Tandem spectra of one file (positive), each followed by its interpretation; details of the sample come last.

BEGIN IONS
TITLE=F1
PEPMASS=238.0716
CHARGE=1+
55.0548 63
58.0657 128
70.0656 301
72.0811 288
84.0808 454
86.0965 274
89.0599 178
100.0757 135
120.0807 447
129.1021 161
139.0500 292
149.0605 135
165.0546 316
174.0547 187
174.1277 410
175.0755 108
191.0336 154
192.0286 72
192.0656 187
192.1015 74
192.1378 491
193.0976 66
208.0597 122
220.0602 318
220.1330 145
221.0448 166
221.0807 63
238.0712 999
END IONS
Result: Fragment formulas: 220.0602 C11H10NO4+, 120.0807 C8H10N+. Best ion formula, uncertain: C11H12NO5+. Retention time: 1.4 min.

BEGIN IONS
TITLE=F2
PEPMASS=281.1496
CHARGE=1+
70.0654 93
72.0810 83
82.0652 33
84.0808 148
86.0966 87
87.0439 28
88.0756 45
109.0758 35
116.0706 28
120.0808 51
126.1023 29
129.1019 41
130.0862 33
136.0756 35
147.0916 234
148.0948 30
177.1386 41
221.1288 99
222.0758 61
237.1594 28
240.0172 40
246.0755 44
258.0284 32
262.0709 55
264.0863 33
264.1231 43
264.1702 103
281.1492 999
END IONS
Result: Peaks explained: 147.0916 C9H11N2+, 84.0808 C5H10N+. Likely formula C14H20N2O4 ([M+H]+, ion C14H21N2O4+). Estimated probability 0.74. Retention time: 1.4 min.

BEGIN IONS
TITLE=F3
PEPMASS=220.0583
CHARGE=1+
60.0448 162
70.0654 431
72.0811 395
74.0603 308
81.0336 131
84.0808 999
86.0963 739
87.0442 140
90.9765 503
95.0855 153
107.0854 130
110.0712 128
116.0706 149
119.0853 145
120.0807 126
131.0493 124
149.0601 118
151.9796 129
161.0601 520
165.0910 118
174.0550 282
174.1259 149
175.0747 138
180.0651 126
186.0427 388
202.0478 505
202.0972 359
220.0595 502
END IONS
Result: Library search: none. No formula scored well. Precursor loses H2O to 202.0478. Fragments with one fitting formula: 116.0706 C5H10NO2+, 95.0855 C7H11+, 87.0442 C4H7O2+, 84.0808 C5H10N+, 81.0336 C5H5O+, 74.0603 C3H8NO+, 70.0654 C4H8N+, 60.0448 C2H6NO+. Often a marker: 84.0808 (lysine or pipecolate immonium), 70.0654 (proline immonium); isomers are possible. Retention time: 1.4 min.

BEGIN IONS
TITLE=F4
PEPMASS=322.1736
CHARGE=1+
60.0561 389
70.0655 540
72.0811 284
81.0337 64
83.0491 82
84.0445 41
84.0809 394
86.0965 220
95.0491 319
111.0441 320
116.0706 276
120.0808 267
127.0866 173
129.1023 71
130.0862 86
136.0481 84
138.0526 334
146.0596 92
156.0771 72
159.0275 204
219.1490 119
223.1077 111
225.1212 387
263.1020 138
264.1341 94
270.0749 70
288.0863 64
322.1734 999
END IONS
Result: Likely formula C14H25N3O4 ([M+Na]+, ion C14H25N3NaO4+). A better scan would help confirm this. Estimated probability 0.91. Retention time: 1.4 min.

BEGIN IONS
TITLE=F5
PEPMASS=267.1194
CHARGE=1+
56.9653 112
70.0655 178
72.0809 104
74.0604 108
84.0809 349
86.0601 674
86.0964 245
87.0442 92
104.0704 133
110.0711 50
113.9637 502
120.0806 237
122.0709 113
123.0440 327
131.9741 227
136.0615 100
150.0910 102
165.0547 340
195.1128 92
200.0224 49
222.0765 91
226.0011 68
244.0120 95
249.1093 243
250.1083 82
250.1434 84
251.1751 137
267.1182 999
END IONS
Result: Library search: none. No formula scored well. Precursor loses H2O to 249.1093. Fragments with one fitting formula: 122.0709 C6H8N3+, 110.0711 C5H8N3+, 104.0704 C4H10NO2+, 87.0442 C4H7O2+, 86.0601 C4H8NO+, 74.0604 C3H8NO+, 72.0809 C4H10N+, 70.0655 C4H8N+. Often a marker: 70.0655 (proline immonium); isomers are possible. Retention time: 1.4 min.

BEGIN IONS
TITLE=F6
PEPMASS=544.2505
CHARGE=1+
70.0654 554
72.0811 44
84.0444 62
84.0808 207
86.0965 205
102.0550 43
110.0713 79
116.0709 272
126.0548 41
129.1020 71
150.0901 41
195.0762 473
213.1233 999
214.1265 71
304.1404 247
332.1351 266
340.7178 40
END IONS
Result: Main product ions: 332.1351 C15H18N5O4+, 213.1233 C10H17N2O3+, 195.0762 C9H11N2O3+, 116.0709 C5H10NO2+, 84.0808 C5H10N+, 70.0654 C4H8N+. Best ion formula, uncertain: C25H34N7O7+. Estimated probability 0.69. Retention time: 1.4 min.

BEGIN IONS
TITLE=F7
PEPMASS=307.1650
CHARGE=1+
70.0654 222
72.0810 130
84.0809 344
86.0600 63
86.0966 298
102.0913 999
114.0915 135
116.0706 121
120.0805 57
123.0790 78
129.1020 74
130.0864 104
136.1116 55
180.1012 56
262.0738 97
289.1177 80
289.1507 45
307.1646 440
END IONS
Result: Best ion formula, uncertain: C16H23N2O4+. This spectrum alone may not be enough to confirm it. Estimated probability 0.70. Retention time: 1.4 min.

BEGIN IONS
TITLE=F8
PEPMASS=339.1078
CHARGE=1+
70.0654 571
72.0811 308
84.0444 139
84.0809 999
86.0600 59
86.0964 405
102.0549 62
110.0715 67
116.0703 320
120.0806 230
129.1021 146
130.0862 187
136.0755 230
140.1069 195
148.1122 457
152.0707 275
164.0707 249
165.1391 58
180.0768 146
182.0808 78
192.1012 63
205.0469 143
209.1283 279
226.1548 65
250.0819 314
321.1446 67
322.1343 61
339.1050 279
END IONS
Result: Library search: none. No formula scored well. Fragments with one fitting formula: 152.0707 C8H10NO2+, 148.1122 C10H14N+, 120.0806 C8H10N+, 116.0703 C5H10NO2+, 86.0964 C5H12N+, 84.0809 C5H10N+, 72.0811 C4H10N+, 70.0654 C4H8N+. Often a marker: 120.0806 (phenylalanine immonium), 86.0964 (leucine or isoleucine immonium), 84.0809 (lysine or pipecolate immonium); isomers are possible. Retention time: 1.4 min.

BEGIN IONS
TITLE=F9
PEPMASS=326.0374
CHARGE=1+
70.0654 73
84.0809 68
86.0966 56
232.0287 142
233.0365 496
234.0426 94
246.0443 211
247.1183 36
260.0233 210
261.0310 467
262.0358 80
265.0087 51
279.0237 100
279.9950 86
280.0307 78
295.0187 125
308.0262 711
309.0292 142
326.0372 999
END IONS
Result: Peaks explained: 308.0262 C11H10N5O2S2+, 246.0443 C10H8N5OS+. [M+H]+ of C11H11N5O3S2, probably Urothion, CSc1c(C(O)CO)sc2nc3nc(N)[nH]c(=O)c3nc12. Likely class: Pteridines and derivatives. Estimated probability 0.77. Retention time: 1.4 min.
Chance of each structure for C11H11N5O3S2 [M+H]+: Urothion, CSc1c(C(O)CO)sc2nc3nc(N)[nH]c(=O)c3nc12, p=77%; not listed, p=23%

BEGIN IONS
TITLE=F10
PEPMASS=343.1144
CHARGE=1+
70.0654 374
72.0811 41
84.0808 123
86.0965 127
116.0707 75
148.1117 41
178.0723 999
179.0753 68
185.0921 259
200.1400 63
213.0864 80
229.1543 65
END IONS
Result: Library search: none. Ranked ion formulas (unconfirmed): C15H23N2O3S2+ (score 0.25, explains 85%). Fragments with one fitting formula: 116.0707 C5H10NO2+, 86.0965 C5H12N+, 84.0808 C5H10N+, 70.0654 C4H8N+. Often a marker: 70.0654 (proline immonium); isomers are possible. Retention time: 1.4 min.

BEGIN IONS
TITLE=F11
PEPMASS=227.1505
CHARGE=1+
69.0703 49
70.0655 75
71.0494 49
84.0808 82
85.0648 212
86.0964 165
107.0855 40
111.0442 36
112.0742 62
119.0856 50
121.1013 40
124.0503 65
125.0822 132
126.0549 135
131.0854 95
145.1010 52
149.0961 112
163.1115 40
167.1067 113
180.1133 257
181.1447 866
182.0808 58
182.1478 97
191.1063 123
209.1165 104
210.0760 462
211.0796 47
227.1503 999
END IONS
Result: Likely formula C10H18N4O2 ([M+H]+, ion C10H19N4O2+). Likely class: Carboxylic acids and derivatives. A better scan would help confirm this. Estimated probability 0.79. Retention time: 1.4 min.

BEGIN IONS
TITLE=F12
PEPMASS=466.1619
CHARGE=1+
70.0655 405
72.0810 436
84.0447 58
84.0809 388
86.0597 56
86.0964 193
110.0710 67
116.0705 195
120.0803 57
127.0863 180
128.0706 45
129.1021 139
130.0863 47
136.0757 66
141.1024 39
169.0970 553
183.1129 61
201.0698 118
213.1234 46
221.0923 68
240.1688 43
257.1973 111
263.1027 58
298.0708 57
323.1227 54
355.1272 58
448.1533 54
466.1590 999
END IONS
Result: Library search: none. Ranked ion formulas (unconfirmed): C24H24N3O7+ (score 0.17, explains 96%); C21H25FN3O8+ (score 0.14, explains 96%). Fragments with one fitting formula: 136.0757 C8H10NO+, 116.0705 C5H10NO2+, 110.0710 C5H8N3+, 86.0964 C5H12N+, 84.0809 C5H10N+, 84.0447 C4H6NO+, 72.0810 C4H10N+, 70.0655 C4H8N+. Often a marker: 86.0964 (leucine or isoleucine immonium), 84.0809 (lysine or pipecolate immonium), 70.0655 (proline immonium); isomers are possible. Retention time: 1.4 min.

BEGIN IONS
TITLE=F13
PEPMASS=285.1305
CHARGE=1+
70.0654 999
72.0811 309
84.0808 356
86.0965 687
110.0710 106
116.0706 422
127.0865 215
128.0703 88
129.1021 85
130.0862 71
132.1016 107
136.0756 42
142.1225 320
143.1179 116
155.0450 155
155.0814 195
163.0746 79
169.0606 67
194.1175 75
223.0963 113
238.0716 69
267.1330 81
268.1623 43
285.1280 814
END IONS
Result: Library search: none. Ranked ion formulas (unconfirmed): C10H17N6O4+ (score 0.16, explains 91%). Fragments with one fitting formula: 143.1179 C7H15N2O+, 130.0862 C6H12NO2+, 116.0706 C5H10NO2+, 110.0710 C5H8N3+, 86.0965 C5H12N+, 84.0808 C5H10N+, 72.0811 C4H10N+, 70.0654 C4H8N+. Often a marker: 86.0965 (leucine or isoleucine immonium), 84.0808 (lysine or pipecolate immonium), 70.0654 (proline immonium); isomers are possible. Retention time: 1.4 min.

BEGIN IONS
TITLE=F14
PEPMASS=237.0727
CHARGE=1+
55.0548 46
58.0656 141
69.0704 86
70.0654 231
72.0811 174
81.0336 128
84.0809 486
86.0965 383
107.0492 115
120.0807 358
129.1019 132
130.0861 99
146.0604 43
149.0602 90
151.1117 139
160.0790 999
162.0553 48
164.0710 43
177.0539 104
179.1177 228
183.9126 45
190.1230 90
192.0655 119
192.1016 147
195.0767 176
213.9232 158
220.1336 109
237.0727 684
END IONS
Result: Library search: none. Ranked ion formulas (unconfirmed): C8H17N2O2S2+ (score 0.21, explains 62%). Fragments with one fitting formula: 107.0492 C7H7O+, 81.0336 C5H5O+, 69.0704 C5H9+. Retention time: 1.4 min.

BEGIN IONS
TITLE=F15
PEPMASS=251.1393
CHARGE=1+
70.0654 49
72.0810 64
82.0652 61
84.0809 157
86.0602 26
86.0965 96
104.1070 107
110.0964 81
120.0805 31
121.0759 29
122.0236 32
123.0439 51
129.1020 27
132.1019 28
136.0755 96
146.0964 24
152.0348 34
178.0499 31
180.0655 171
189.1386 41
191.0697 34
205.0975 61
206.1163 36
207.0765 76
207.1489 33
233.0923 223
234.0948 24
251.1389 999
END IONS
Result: Likely formula C13H18N2O3 ([M+H]+, ion C13H19N2O3+). Likely class: Carboxylic acids and derivatives. A better scan would help confirm this. Estimated probability 0.81. Retention time: 1.5 min.
Chance of each structure for C13H18N2O3 [M+H]+: 2-(4-aminobutanoylamino)-3-phenylpropanoic acid, NCCCC(=O)NC(Cc1ccccc1)C(=O)O (in silico), p=17%; not listed, p=83%

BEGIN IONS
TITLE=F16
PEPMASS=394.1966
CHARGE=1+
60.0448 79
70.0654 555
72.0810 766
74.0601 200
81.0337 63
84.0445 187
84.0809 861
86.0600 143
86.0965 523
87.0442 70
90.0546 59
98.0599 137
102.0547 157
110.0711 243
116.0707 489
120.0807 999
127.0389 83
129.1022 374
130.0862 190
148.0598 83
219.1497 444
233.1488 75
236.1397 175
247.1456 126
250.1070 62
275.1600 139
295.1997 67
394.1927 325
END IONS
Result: Best ion formula, uncertain: C19H28N3O6+. This spectrum alone may not be enough to confirm it. Estimated probability 0.53. Retention time: 1.5 min.
Chance of each structure for C19H27N3O6 [M+H]+: Asp-Ile-Phe, CCC(C)C(NC(=O)C(N)CC(=O)O)C(=O)NC(Cc1ccccc1)C(=O)O, p=23%; Asp-Leu-Phe, CC(C)CC(NC(=O)C(N)CC(=O)O)C(=O)NC(Cc1ccccc1)C(=O)O, p=3%; not listed, p=74%

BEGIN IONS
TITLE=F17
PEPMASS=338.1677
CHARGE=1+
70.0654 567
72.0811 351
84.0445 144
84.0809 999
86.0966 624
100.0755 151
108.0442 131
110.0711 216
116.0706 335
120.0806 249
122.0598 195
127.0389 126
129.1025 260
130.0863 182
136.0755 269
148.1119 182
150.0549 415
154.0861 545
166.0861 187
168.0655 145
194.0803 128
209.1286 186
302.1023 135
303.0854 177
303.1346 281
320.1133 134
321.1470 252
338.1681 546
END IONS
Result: Likely formula C14H25N3O5 ([M+Na]+, ion C14H25N3NaO5+). This ion alone may not settle the call. Estimated probability 0.71. Retention time: 1.5 min.

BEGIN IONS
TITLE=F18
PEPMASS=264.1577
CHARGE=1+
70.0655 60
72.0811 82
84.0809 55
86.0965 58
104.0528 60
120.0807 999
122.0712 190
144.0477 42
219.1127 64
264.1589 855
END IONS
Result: Fragments: 120.0807 C8H10N+, 72.0811 C4H10N+. Best ion formula, uncertain: C15H22NO3+. Estimated probability 0.50. Retention time: 1.5 min.

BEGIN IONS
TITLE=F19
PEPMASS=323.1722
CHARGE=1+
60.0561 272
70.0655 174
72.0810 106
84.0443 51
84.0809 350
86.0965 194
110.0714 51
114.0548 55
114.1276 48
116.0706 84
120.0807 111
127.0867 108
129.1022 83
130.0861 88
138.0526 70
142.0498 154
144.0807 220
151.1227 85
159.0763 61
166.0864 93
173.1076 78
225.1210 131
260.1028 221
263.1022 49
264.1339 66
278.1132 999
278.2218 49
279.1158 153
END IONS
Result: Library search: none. No formula scored well. Fragments with one fitting formula: 144.0807 C10H10N+, 142.0498 C6H8NO3+, 127.0867 C6H11N2O+, 120.0807 C8H10N+, 86.0965 C5H12N+, 84.0809 C5H10N+, 72.0810 C4H10N+, 70.0655 C4H8N+. Often a marker: 86.0965 (leucine or isoleucine immonium), 84.0809 (lysine or pipecolate immonium), 70.0655 (proline immonium); isomers are possible. Retention time: 1.5 min.

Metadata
Organism or sample type: Mus musculus
MS platform: Q Exactive
Preparation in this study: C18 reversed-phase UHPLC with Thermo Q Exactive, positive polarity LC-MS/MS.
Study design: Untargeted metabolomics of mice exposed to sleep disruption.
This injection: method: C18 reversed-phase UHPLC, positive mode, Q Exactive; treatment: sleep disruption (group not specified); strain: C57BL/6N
Title: ONR MouseStudy
